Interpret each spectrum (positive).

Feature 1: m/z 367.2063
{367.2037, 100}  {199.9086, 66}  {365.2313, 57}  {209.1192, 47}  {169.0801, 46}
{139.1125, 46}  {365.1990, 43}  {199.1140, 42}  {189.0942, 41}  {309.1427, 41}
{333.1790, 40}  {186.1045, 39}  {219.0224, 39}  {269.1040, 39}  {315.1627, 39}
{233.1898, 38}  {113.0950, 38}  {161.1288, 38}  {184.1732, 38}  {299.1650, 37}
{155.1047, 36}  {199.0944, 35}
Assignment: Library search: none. No formula scored well. By mass alone: 161.1288 C7H17N2O2+. Retention 244 s.

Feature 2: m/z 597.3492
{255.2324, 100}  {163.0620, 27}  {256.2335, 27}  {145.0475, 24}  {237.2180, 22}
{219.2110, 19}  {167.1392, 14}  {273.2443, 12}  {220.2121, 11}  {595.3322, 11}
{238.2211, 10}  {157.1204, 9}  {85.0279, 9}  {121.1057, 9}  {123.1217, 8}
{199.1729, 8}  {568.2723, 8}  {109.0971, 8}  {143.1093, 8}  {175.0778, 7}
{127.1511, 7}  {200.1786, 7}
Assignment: Ion formula C28H53O13+; adduct and structure open. Retention 275 s.

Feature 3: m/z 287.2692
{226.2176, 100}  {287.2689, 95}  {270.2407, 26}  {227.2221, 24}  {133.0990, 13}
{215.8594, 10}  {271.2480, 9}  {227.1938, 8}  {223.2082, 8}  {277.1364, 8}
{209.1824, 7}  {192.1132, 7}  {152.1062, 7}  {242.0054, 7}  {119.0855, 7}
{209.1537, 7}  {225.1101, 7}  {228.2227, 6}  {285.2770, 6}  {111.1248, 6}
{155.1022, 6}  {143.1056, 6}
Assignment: Ion formula probably C16H35N2O2+. Retention 279 s.

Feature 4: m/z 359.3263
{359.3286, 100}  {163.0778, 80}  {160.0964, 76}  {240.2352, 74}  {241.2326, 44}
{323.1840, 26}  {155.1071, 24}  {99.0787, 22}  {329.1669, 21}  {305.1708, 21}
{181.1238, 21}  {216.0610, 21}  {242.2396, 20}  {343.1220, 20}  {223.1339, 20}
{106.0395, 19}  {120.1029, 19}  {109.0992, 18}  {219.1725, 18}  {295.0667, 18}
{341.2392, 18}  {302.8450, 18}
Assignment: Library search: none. No formula scored well. By mass alone: 155.1071 C9H15O2+, 106.0395 C5H4N3+. Retention 279 s.

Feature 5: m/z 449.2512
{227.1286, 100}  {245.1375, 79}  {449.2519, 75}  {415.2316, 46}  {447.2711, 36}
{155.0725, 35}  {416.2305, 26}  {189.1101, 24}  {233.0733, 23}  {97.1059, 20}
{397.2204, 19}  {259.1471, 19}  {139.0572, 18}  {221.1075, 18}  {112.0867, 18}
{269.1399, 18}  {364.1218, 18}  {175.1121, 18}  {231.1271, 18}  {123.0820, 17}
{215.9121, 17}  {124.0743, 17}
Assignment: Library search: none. No formula scored well. By mass alone: 112.0867 C5H10N3+. Retention 264 s.

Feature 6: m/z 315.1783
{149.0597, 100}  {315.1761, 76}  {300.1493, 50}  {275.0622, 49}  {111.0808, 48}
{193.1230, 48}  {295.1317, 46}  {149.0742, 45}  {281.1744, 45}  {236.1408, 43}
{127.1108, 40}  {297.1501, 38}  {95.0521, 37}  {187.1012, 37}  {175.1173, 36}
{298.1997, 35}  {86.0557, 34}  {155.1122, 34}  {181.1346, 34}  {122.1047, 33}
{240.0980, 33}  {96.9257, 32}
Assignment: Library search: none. No formula scored well. By mass alone: 111.0808 C7H11O+. Retention 240 s.

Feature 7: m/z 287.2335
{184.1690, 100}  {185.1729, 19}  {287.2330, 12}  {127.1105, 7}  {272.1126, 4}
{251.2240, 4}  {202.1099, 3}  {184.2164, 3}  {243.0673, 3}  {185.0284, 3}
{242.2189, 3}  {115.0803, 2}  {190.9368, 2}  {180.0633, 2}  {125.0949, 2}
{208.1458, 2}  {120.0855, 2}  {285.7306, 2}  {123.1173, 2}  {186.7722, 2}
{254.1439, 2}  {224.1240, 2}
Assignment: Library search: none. Tentative formulas, best first: C15H31N2O3+ (score 0.14, explains 29%). Retention 198 s.

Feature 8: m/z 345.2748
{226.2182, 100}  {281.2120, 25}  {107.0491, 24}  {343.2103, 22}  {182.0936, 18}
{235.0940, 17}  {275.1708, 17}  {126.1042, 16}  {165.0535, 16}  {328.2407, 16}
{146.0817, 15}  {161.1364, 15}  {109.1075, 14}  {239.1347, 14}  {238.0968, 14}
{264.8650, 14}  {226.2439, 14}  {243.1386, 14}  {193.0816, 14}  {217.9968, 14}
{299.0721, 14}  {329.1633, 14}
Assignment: Ion formula probably C18H37N2O4+. This scan alone may not settle the call. Much of the strong signal is not assigned to this ion. Retention 283 s.

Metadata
Organism: Homo sapiens
Mass spectrometer: maXis
Study design: Skin swabs from a single volunteer were collected at psoriasis lesions and at nearby healthy skin to compare skin metabolites. The design is a pilot observational comparison of lesional versus healthy skin, with blanks and empty swabs.
Material: skin swab
Extract: ethanol-water (1:1)
Clinical group: healthy
Method: C18 reverse phase, ESI positive, maXis
Study: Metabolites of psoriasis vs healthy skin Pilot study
